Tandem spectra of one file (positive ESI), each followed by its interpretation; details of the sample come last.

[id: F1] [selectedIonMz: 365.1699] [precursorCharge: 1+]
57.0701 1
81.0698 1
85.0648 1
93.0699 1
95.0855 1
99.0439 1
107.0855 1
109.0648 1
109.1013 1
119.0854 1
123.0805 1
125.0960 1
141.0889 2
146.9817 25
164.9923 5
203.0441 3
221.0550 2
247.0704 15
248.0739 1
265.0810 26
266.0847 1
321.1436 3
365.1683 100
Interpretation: [M+Na]+ of C14H31O7P, probably bis(2-butoxyethyl) 2-hydroxyethyl phosphate, CCCCOCCOP(=O)(OCCO)OCCOCCCC. tR 297 s.
Peak formulas, by exact mass: 365.1683 = C14H31NaO7P+ precursor; 321.1436 = C12H27NaO6P+ (loss of C2H4O); 265.0810 = C8H19NaO6P+; 247.0704 = C8H17NaO5P+; 221.0550 = C6H15NaO5P+; 203.0441 = C6H13NaO4P+; 164.9923 = C2H7NaO5P+; 146.9817 = C2H5NaO4P+; 141.0889 = C6H14NaO2+
Structure candidates for C14H31O7P [M+Na]+, most likely first: bis(2-butoxyethyl) 2-hydroxyethyl phosphate, CCCCOCCOP(=O)(OCCO)OCCOCCCC (74%); other (26%)

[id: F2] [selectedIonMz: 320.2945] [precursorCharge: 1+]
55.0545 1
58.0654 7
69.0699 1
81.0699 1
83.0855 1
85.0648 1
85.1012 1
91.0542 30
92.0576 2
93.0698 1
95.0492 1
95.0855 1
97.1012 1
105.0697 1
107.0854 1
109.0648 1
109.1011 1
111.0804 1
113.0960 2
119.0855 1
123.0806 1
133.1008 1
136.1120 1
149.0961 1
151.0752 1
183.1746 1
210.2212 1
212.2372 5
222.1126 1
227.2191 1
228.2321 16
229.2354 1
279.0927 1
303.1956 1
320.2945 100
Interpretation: C21H38NO+; most likely C21H38NO as [M]+. No structure assigned. Likely class: Benzene and substituted derivatives. tR 297 s.
Peak formulas, by exact mass: 320.2945 = C21H38NO+ precursor; 228.2321 = C14H30NO+ (loss of C7H8); 212.2372 = C14H30N+; 113.0960 = C7H13O+; 95.0855 = C7H11+; 91.0542 = C7H7+; 83.0855 = C6H11+; 58.0654 = C3H8N+
Structure candidates for C21H38NO [M]+, most likely first: benzyl-(12-hydroxydodecyl)-dimethylazanium, C[N+](C)(CCCCCCCCCCCCO)Cc1ccccc1 (30%); benzyl-(2-hydroxydodecyl)-dimethylazanium, CCCCCCCCCCC(O)C[N+](C)(C)Cc1ccccc1 (12%); benzyl-(11-hydroxydodecyl)-dimethylazanium, CC(O)CCCCCCCCCC[N+](C)(C)Cc1ccccc1 (10%); other (48%)

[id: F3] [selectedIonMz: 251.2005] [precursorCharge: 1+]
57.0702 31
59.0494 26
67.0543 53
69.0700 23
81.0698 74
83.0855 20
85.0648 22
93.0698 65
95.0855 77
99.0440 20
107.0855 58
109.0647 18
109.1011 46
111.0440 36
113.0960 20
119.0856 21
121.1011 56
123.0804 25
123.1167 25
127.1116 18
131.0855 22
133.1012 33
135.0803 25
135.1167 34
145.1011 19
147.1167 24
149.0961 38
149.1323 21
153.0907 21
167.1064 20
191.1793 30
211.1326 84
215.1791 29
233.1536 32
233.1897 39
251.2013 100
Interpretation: Ion formula C16H27O2+; adduct and structure open. Likely class: Fatty Acyls. tR 298 s.
Peak formulas, by exact mass: 251.2013 = C16H27O2+ precursor; 233.1897 = C16H25O+ (loss of H2O); 215.1791 = C16H23+ (loss of 2 H2O); 191.1793 = C14H23+ (loss of C2H4O2); 167.1064 = C10H15O2+ (loss of C6H12); 153.0907 = C9H13O2+ (loss of C7H14); 149.1323 = C11H17+; 149.0961 = C10H13O+; 147.1167 = C11H15+; 135.1167 = C10H15+; 135.0803 = C9H11O+; 133.1012 = C10H13+; 131.0855 = C10H11+; 127.1116 = C8H15O+; 123.1167 = C9H15+; 123.0804 = C8H11O+; 121.1011 = C9H13+; 119.0856 = C9H11+; 113.0960 = C7H13O+; 111.0440 = C6H7O2+; 109.1011 = C8H13+; 109.0647 = C7H9O+; 107.0855 = C8H11+; 99.0440 = C5H7O2+; 95.0855 = C7H11+; 93.0698 = C7H9+; 85.0648 = C5H9O+; 83.0855 = C6H11+; 81.0698 = C6H9+; 69.0700 = C5H9+; 67.0543 = C5H7+; 59.0494 = C3H7O+; 57.0702 = C4H9+

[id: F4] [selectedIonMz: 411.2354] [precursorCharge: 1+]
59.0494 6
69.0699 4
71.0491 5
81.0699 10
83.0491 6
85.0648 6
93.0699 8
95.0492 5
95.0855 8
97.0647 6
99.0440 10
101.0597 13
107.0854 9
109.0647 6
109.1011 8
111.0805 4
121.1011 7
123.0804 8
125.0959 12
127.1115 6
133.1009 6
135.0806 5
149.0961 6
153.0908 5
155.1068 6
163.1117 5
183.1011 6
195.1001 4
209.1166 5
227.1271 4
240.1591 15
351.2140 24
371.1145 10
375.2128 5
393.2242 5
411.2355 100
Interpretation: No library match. Formula: undetermined. Precursor loses H2O to 393.2242, C2H4O2 to 351.2140. Small ions: 163.1117 C11H15O+, 155.1068 C9H15O2+, 149.0961 C10H13O+, 135.0806 C9H11O+, 133.1009 C10H13+, 127.1115 C8H15O+, 125.0959 C8H13O+, 123.0804 C8H11O+, 121.1011 C9H13+, 111.0805 C7H11O+, 109.1011 C8H13+, 109.0647 C7H9O+, 107.0854 C8H11+, 101.0597 C5H9O2+, 99.0440 C5H7O2+, 97.0647 C6H9O+, 95.0855 C7H11+, 95.0492 C6H7O+, 93.0699 C7H9+, 85.0648 C5H9O+, 83.0491 C5H7O+, 81.0699 C6H9+, 71.0491 C4H7O+, 69.0699 C5H9+, 59.0494 C3H7O+. tR 298 s.

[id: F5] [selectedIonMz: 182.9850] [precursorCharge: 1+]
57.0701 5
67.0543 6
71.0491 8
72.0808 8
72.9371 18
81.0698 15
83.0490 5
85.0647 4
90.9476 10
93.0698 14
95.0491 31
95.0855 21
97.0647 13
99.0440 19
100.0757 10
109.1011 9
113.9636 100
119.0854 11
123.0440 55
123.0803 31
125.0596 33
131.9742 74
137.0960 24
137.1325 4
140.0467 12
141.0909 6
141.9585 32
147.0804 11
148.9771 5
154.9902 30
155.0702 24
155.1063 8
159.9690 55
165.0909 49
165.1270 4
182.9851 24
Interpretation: Probably not a sample metabolite as such: iron adduct ion, FeC5H7N2O2+. tR 299 s.

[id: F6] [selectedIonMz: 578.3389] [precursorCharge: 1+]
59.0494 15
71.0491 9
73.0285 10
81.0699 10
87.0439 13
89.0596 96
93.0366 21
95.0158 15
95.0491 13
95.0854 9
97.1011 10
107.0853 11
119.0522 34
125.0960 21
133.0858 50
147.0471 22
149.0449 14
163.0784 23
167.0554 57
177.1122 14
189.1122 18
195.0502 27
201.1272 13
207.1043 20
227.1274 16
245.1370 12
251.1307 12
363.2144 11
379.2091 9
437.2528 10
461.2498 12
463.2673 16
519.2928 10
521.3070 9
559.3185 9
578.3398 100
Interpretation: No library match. Formula: undetermined. Small ions: 133.0858 C6H13O3+, 125.0960 C8H13O+, 107.0853 C8H11+, 97.1011 C7H13+, 95.0854 C7H11+, 95.0491 C6H7O+, 89.0596 C4H9O2+, 87.0439 C4H7O2+, 81.0699 C6H9+, 73.0285 C3H5O2+, 71.0491 C4H7O+, 59.0494 C3H7O+. Commonly read as 133.0858 (polyethylene glycol unit), 89.0596 (polyethylene glycol unit), though other structures fit. tR 299 s.

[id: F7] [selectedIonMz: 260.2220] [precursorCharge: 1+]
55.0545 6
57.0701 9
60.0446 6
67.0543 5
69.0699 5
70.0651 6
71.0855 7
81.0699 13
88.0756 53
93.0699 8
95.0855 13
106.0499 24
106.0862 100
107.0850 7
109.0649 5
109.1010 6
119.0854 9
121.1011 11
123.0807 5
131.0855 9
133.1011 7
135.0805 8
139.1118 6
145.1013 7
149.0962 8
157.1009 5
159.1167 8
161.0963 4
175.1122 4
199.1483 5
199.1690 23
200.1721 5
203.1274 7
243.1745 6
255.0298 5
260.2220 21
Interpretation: [M+H]+ of C14H29NO3, probably N,N-bis(2-hydroxyethyl)decanamide, CCCCCCCCCC(=O)N(CCO)CCO. Likely class: Fatty Acyls. tR 300 s.
Peak formulas, by exact mass: 260.2220 = C14H30NO3+ precursor; 199.1690 = C12H23O2+ (loss of C2H7NO); 139.1118 = C9H15O+; 135.0805 = C9H11O+; 133.1011 = C10H13+; 131.0855 = C10H11+; 123.0807 = C8H11O+; 121.1011 = C9H13+; 119.0854 = C9H11+; 109.1010 = C8H13+; 109.0649 = C7H9O+; 107.0850 = C8H11+; 106.0862 = C4H12NO2+ from *N(CCO)CCO; 106.0499 = C3H8NO3+; 95.0855 = C7H11+; 93.0699 = C7H9+; 88.0756 = C4H10NO+; 81.0699 = C6H9+; 71.0855 = C5H11+ from *CCCCC; 70.0651 = C4H8N+; 69.0699 = C5H9+; 67.0543 = C5H7+; 60.0446 = C2H6NO+; 57.0701 = C4H9+ from *CCCC; 55.0545 = C4H7+
Structure candidates for C14H29NO3 [M+H]+, most likely first: N,N-bis(2-hydroxyethyl)decanamide, CCCCCCCCCC(=O)N(CCO)CCO (70%); other (30%)

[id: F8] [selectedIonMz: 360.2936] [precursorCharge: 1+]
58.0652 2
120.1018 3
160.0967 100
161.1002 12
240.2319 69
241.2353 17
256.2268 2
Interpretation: Tentative composition C19H39N2O4+. What was isolated is the M+1 isotope of that ion. tR 301 s.

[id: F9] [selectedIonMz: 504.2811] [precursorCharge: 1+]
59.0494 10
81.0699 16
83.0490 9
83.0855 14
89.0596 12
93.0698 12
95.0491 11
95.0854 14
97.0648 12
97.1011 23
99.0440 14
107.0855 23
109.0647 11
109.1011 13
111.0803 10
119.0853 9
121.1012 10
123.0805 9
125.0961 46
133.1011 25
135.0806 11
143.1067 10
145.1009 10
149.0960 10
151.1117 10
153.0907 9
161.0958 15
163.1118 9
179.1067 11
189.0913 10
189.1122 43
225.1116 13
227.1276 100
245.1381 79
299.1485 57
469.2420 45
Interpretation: C24H42NO10+; most likely C24H38O10 as [M+NH4]+. No structure assigned. A better scan would help confirm this. tR 301 s.
Peak formulas, by exact mass: 469.2420 = C24H37O9+ (loss of H2O + NH3); 299.1485 = C15H23O6+; 245.1381 = C12H21O5+; 227.1276 = C12H19O4+; 225.1116 = C12H17O4+; 189.1122 = C9H17O4+; 189.0913 = C12H13O2+; 179.1067 = C11H15O2+; 163.1118 = C11H15O+; 161.0958 = C11H13O+; 153.0907 = C9H13O2+; 151.1117 = C10H15O+; 149.0960 = C10H13O+; 145.1009 = C11H13+; 143.1067 = C8H15O2+; 135.0806 = C9H11O+; 133.1011 = C10H13+; 125.0961 = C8H13O+; 123.0805 = C8H11O+; 121.1012 = C9H13+; 119.0853 = C9H11+; 111.0803 = C7H11O+; 109.1011 = C8H13+; 109.0647 = C7H9O+; 107.0855 = C8H11+; 99.0440 = C5H7O2+; 97.1011 = C7H13+; 97.0648 = C6H9O+; 95.0854 = C7H11+; 95.0491 = C6H7O+; 93.0698 = C7H9+; 89.0596 = C4H9O2+; 83.0855 = C6H11+; 83.0490 = C5H7O+; 81.0699 = C6H9+; 59.0494 = C3H7O+

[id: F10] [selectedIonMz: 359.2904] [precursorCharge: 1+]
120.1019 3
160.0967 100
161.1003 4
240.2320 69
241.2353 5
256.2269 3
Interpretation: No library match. Formula candidates: C19H39N2O4+ (85% of fragment height). The first would be C19H38N2O4 as [M+H]+. Assuming C19H39N2O4+: fragment formulas: 240.2320 C15H30NO+, 160.0967 C7H14NO3+. tR 301 s.

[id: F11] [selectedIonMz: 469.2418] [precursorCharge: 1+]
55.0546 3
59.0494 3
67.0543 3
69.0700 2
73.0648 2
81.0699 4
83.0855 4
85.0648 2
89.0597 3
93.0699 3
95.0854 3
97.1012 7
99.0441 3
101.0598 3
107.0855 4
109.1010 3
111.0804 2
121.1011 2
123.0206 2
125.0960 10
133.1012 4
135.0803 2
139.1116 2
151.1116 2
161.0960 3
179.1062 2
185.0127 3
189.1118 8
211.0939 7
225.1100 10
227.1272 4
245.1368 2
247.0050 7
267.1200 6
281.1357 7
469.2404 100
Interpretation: C22H38NaO9+; most likely C22H38O9 as [M+Na]+. No structure assigned. A better scan would help confirm this. tR 302 s.
Peak formulas, by exact mass: 469.2404 = C22H38NaO9+ precursor; 281.1357 = C13H22NaO5+; 267.1200 = C12H20NaO5+; 247.0050 = C6H8NaO9+; 245.1368 = C10H22NaO5+; 227.1272 = C12H19O4+; 225.1100 = C10H18NaO4+; 211.0939 = C9H16NaO4+; 189.1118 = C9H17O4+; 179.1062 = C11H15O2+; 161.0960 = C11H13O+; 151.1116 = C10H15O+; 139.1116 = C9H15O+; 135.0803 = C9H11O+; 133.1012 = C10H13+; 125.0960 = C8H13O+; 121.1011 = C9H13+; 111.0804 = C7H11O+; 109.1010 = C8H13+; 107.0855 = C8H11+; 101.0598 = C5H9O2+; 99.0441 = C5H7O2+; 97.1012 = C7H13+; 95.0854 = C7H11+; 93.0699 = C7H9+; 89.0597 = C4H9O2+; 85.0648 = C5H9O+; 83.0855 = C6H11+; 81.0699 = C6H9+; 73.0648 = C4H9O+; 69.0700 = C5H9+; 67.0543 = C5H7+; 59.0494 = C3H7O+; 55.0546 = C4H7+

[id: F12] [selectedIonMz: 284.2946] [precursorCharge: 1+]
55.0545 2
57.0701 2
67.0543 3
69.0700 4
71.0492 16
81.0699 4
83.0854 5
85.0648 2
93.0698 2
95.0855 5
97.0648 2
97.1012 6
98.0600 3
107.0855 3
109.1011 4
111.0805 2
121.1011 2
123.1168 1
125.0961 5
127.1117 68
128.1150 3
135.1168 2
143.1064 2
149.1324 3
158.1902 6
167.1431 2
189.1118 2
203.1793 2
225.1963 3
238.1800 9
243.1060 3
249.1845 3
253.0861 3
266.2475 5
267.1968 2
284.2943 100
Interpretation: Tentative composition C18H38NO+. tR 302 s.
Peak formulas, by exact mass: 284.2943 = C18H38NO+ precursor; 158.1902 = C10H24N+; 149.1324 = C11H17+; 127.1117 = C8H15O+; 125.0961 = C8H13O+; 109.1011 = C8H13+; 107.0855 = C8H11+; 97.1012 = C7H13+; 95.0855 = C7H11+; 83.0854 = C6H11+; 81.0699 = C6H9+; 71.0492 = C4H7O+; 69.0700 = C5H9+; 67.0543 = C5H7+

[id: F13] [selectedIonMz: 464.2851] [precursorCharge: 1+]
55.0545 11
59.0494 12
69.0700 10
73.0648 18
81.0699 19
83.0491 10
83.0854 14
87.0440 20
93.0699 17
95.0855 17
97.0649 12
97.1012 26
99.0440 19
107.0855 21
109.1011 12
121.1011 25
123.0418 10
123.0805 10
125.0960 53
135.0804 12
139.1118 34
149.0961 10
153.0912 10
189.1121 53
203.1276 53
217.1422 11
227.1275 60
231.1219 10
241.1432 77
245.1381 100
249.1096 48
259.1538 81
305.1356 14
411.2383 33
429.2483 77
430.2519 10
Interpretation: Tentative composition C22H42NO9+. tR 302 s.
Peak formulas, by exact mass: 429.2483 = C22H37O8+ (loss of H2O + NH3); 411.2383 = C22H35O7+ (loss of 2 H2O + NH3); 259.1538 = C13H23O5+; 245.1381 = C12H21O5+; 241.1432 = C13H21O4+; 231.1219 = C11H19O5+; 227.1275 = C12H19O4+; 203.1276 = C10H19O4+; 189.1121 = C9H17O4+; 153.0912 = C9H13O2+; 149.0961 = C10H13O+; 139.1118 = C9H15O+; 135.0804 = C9H11O+; 125.0960 = C8H13O+; 123.0805 = C8H11O+; 121.1011 = C9H13+; 109.1011 = C8H13+; 107.0855 = C8H11+; 99.0440 = C5H7O2+; 97.1012 = C7H13+; 97.0649 = C6H9O+; 95.0855 = C7H11+; 93.0699 = C7H9+; 87.0440 = C4H7O2+; 83.0854 = C6H11+; 83.0491 = C5H7O+; 81.0699 = C6H9+; 73.0648 = C4H9O+; 69.0700 = C5H9+; 59.0494 = C3H7O+; 55.0545 = C4H7+

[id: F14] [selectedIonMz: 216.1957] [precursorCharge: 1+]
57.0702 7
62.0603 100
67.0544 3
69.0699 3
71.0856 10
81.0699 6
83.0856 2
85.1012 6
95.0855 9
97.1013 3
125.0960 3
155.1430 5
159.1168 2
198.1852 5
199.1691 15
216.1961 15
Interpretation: [M+H]+ of C12H25NO2; best candidate, uncertain: NAE 10:0, CCCCCCCCCC(=O)NCCO. tR 303 s.
Peak formulas, by exact mass: 216.1961 = C12H26NO2+ precursor; 199.1691 = C12H23O2+ (loss of NH3); 198.1852 = C12H24NO+ (loss of H2O); 155.1430 = C10H19O+ (loss of C2H7NO); 95.0855 = C7H11+; 85.1012 = C6H13+; 81.0699 = C6H9+; 71.0856 = C5H11+; 62.0603 = C2H8NO+; 57.0702 = C4H9+
Structure candidates for C12H25NO2 [M+H]+, most likely first: NAE 10:0, CCCCCCCCCC(=O)NCCO (65%); 1-(2-hydroxyethylamino)dec-1-en-2-ol, CCCCCCCCC(O)=CNCCO (3%); other (32%)

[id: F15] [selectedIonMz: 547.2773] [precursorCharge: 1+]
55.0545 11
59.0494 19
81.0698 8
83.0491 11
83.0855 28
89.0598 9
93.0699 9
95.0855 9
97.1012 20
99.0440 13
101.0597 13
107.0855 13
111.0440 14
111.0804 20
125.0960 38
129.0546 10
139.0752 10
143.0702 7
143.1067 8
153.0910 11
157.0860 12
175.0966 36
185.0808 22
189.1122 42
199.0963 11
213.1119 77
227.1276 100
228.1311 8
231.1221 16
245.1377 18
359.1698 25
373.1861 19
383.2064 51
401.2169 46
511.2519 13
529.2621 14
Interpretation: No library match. Formula: undetermined. Small ions: 157.0860 C8H13O3+, 153.0910 C9H13O2+, 143.1067 C8H15O2+, 143.0702 C7H11O3+, 129.0546 C6H9O3+, 125.0960 C8H13O+, 111.0804 C7H11O+, 111.0440 C6H7O2+, 107.0855 C8H11+, 101.0597 C5H9O2+, 99.0440 C5H7O2+, 97.1012 C7H13+, 95.0855 C7H11+, 93.0699 C7H9+, 89.0598 C4H9O2+, 83.0855 C6H11+, 83.0491 C5H7O+, 81.0698 C6H9+, 59.0494 C3H7O+, 55.0545 C4H7+. tR 304 s.

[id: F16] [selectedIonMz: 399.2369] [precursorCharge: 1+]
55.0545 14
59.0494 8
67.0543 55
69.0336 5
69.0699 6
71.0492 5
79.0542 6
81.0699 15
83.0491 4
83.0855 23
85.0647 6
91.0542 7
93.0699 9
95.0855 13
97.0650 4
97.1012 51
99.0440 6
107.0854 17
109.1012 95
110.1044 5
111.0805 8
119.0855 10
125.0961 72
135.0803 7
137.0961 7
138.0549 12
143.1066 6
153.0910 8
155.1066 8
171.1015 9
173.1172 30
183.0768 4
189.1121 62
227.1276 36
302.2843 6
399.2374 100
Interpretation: C21H35O7+; most likely C21H34O7 as [M+H]+. No structure assigned. tR 304 s.
Peak formulas, by exact mass: 399.2374 = C21H35O7+ precursor; 227.1276 = C12H19O4+; 189.1121 = C9H17O4+; 173.1172 = C9H17O3+; 171.1015 = C9H15O3+; 155.1066 = C9H15O2+; 153.0910 = C9H13O2+; 143.1066 = C8H15O2+; 137.0961 = C9H13O+; 135.0803 = C9H11O+; 125.0961 = C8H13O+; 119.0855 = C9H11+; 111.0805 = C7H11O+; 109.1012 = C8H13+; 107.0854 = C8H11+; 99.0440 = C5H7O2+; 97.1012 = C7H13+; 97.0650 = C6H9O+; 95.0855 = C7H11+; 93.0699 = C7H9+; 91.0542 = C7H7+; 85.0647 = C5H9O+; 83.0855 = C6H11+; 83.0491 = C5H7O+; 81.0699 = C6H9+; 79.0542 = C6H7+; 71.0492 = C4H7O+; 69.0699 = C5H9+; 69.0336 = C4H5O+; 67.0543 = C5H7+; 59.0494 = C3H7O+; 55.0545 = C4H7+

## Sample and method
MS platform: Q Exactive
Run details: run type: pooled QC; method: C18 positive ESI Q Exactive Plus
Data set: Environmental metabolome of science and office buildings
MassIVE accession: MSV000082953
